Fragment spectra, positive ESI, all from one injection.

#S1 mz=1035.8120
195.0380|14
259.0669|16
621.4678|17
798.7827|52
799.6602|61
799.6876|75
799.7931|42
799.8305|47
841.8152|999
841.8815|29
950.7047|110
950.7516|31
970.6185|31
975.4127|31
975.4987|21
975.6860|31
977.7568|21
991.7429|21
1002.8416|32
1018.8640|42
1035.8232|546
Tentative composition C67H107N2O6+. Another ion of the same compound would help confirm this. Retention time: 608 s.

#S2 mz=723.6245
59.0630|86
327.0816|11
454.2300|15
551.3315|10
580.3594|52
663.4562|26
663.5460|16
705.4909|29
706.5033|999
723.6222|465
Tentative composition C43H83N2O6+. Another ion of the same compound would help confirm this. Some main peaks are unassigned, so the spectrum may be mixed. Retention time: 533 s.

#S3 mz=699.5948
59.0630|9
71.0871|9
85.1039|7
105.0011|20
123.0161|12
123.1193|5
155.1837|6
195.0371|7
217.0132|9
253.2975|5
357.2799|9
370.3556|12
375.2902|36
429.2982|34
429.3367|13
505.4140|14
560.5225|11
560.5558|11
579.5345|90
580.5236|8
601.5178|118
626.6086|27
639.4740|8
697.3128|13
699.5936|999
Likely inorganic or metal-containing ion. Estimated probability 0.80. Retention time: 547 s.

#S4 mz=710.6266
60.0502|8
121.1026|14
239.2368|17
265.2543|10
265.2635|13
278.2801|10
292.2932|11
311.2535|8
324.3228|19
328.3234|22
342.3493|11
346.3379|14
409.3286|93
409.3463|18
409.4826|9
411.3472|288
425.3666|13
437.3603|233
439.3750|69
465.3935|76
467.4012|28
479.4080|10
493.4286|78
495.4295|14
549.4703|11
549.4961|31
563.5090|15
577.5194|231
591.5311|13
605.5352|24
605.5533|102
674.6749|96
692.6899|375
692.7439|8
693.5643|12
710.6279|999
Tentative composition C43H84NO6+. This scan alone may not settle the call. Retention time: 558 s.

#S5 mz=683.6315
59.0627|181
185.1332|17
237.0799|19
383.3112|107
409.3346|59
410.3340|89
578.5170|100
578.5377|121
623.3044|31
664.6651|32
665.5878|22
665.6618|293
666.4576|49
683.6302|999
Tentative composition C41H83N2O5+. Another ion of the same compound would help confirm this. Retention time: 537 s.

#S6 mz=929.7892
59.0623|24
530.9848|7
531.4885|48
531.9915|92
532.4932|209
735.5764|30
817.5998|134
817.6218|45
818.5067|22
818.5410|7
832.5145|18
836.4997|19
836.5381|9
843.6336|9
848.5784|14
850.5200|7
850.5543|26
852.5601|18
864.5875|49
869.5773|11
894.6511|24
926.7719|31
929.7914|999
Tentative composition C57H105N2O7+. Another ion of the same compound would help confirm this. Retention time: 572 s.

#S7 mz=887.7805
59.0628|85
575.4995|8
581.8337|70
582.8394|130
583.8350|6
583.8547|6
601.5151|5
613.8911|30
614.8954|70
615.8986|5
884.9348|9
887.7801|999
The ion is C55H103N2O6+. Another ion of the same compound would help confirm this. Retention time: 615 s.

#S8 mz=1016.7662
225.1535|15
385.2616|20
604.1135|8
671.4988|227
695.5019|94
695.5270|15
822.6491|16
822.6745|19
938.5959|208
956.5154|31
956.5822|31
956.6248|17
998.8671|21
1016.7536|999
The ion is C67H102NO6+. This scan alone may not settle the call. Retention time: 592 s.

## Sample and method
Organism or sample type: Mus musculus
Health: control
Method: positive ion mode
Genotype: db/m control
Material: Retina
Project: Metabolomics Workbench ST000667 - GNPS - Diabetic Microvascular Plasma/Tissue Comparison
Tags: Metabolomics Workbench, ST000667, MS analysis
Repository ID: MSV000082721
